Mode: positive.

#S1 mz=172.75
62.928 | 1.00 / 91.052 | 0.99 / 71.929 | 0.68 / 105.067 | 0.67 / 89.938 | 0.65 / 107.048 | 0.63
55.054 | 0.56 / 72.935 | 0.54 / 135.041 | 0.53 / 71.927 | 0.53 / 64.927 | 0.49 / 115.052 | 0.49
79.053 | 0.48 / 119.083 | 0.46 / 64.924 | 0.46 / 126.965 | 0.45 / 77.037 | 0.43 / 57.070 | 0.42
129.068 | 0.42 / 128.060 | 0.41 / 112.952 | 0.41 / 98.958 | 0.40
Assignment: No confident formula. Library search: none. RT 1711 s.

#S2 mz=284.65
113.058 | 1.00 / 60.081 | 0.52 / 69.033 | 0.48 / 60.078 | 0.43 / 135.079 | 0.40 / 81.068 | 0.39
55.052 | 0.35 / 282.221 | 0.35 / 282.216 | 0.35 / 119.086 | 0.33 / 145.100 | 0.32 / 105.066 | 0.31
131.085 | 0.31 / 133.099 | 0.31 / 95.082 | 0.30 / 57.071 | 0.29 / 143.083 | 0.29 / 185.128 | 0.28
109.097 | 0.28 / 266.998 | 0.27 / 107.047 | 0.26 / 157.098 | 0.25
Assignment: Fragments with one fitting formula: 60.081 C3H10N+. No confident formula. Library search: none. RT 1711 s.

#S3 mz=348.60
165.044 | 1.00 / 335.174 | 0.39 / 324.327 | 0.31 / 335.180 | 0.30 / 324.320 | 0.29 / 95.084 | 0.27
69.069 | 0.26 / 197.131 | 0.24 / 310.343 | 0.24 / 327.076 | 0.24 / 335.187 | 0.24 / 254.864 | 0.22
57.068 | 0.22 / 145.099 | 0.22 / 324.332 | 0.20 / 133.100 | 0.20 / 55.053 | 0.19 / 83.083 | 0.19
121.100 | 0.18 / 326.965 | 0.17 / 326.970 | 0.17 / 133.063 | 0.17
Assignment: No confident formula. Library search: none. RT 1712 s.

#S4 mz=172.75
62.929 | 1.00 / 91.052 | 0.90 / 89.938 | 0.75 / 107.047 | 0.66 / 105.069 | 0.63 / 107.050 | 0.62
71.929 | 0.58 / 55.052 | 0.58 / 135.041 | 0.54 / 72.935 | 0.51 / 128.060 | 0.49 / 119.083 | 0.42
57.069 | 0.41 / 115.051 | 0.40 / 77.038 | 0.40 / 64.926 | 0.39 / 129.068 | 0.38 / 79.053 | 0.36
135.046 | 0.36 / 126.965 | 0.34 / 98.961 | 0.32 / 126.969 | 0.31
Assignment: No confident formula. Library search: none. RT 1712 s.

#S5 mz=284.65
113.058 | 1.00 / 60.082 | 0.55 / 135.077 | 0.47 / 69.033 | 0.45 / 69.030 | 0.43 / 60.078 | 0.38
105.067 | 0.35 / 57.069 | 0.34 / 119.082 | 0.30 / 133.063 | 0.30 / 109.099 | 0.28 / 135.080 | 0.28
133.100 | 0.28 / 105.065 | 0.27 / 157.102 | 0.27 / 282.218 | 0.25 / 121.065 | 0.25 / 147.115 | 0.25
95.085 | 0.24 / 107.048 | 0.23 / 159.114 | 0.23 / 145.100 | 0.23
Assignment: No confident formula. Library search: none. RT 1712 s.

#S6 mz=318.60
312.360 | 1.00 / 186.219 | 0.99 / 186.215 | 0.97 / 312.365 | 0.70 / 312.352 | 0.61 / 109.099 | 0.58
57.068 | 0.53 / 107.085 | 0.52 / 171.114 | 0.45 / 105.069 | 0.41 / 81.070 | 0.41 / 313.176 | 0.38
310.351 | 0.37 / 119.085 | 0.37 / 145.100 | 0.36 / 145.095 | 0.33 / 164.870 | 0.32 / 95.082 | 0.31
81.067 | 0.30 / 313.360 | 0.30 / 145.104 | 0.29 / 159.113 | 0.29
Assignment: Fragments with one fitting formula: 81.070 C6H9+. No confident formula. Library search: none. RT 1712 s.

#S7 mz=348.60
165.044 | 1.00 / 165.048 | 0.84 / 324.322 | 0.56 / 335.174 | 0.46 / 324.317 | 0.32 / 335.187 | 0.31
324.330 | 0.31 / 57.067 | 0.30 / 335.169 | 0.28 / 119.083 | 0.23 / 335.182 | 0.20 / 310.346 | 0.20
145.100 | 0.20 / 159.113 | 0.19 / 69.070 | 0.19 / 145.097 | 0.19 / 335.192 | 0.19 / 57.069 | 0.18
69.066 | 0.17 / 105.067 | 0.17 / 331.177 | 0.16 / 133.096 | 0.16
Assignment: Fragments with one fitting formula: 69.070 C5H9+. No confident formula. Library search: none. RT 1712 s.

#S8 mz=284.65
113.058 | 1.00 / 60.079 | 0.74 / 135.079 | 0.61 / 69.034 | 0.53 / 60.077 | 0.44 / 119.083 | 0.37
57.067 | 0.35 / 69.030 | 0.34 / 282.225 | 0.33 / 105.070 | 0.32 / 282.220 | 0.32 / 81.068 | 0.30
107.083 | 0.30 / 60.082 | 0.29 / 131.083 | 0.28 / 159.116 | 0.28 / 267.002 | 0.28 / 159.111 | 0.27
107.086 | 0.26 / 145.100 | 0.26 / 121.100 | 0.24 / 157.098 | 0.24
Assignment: Fragments with one fitting formula: 69.034 C4H5O+. No confident formula. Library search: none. RT 1713 s.

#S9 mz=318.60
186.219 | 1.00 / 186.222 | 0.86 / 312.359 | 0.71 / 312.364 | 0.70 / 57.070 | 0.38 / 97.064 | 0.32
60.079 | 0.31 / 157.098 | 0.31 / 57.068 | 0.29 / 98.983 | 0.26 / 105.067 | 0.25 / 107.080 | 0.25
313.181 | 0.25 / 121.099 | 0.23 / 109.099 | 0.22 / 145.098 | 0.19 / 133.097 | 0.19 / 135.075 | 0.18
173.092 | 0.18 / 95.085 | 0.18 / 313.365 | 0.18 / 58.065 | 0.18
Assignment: Fragments with one fitting formula: 58.065 C3H8N+, 57.070 C4H9+. No confident formula. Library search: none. RT 1713 s.

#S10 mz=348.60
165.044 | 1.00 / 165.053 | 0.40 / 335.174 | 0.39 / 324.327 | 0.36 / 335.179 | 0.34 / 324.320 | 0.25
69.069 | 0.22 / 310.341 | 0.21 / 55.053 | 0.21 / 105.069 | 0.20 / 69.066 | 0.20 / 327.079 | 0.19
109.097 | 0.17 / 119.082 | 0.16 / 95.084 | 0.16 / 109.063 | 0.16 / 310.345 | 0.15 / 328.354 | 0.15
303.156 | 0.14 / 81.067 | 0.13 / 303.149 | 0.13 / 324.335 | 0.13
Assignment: Fragments with one fitting formula: 119.082 C4H11N2O2+. No confident formula. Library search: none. RT 1713 s.

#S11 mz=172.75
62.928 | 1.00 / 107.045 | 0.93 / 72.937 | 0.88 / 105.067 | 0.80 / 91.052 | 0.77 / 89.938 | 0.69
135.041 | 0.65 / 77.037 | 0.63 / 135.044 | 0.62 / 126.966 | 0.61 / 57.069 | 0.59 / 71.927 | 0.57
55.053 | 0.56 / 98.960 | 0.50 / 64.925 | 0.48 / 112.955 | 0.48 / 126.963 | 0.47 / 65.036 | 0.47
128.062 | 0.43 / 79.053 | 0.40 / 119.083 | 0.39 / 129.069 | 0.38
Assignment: No confident formula. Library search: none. RT 1713 s.

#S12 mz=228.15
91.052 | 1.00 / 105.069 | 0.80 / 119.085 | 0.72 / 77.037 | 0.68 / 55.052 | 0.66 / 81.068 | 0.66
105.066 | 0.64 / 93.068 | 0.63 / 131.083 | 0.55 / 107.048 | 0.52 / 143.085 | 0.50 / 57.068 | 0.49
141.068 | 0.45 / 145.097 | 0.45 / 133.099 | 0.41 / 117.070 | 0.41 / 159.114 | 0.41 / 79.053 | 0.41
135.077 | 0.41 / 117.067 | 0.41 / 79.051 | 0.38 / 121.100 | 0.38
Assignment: Fragments with one fitting formula: 117.070 C9H9+. No confident formula. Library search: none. RT 1713 s.

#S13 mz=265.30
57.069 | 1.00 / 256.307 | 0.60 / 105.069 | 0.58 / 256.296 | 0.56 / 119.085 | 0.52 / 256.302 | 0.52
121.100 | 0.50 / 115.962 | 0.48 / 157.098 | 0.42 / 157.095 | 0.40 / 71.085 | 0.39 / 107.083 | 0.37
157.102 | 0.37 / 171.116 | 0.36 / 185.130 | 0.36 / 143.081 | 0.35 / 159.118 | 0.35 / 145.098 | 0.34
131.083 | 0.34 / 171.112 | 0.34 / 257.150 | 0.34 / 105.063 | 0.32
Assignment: No confident formula. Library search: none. RT 1713 s.

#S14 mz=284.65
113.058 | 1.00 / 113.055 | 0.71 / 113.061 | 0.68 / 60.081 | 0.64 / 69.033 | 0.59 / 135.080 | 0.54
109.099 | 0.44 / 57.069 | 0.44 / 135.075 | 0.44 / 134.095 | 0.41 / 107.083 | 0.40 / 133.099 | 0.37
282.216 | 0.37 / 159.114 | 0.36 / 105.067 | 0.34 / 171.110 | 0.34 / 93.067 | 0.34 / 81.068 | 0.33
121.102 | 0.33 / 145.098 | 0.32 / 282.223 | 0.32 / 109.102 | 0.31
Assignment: Fragments with one fitting formula: 60.081 C3H10N+. No confident formula. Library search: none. RT 1714 s.

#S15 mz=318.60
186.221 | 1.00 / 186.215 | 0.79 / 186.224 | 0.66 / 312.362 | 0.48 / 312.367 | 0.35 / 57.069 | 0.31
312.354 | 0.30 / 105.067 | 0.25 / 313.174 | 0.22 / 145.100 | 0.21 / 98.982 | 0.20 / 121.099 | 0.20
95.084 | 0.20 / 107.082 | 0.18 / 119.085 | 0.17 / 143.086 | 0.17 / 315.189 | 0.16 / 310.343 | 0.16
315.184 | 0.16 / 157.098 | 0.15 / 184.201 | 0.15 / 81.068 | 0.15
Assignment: Fragments with one fitting formula: 107.082 C3H11N2O2+. No confident formula. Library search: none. RT 1714 s.

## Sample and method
Study organism: Water
Study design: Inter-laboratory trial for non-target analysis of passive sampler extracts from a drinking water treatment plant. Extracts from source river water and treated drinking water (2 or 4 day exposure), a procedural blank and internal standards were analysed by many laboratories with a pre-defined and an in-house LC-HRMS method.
Material: drinking water passive sampler extract
Method: in-house method, reversed-phase LC-HRMS
Tags: Network
Repository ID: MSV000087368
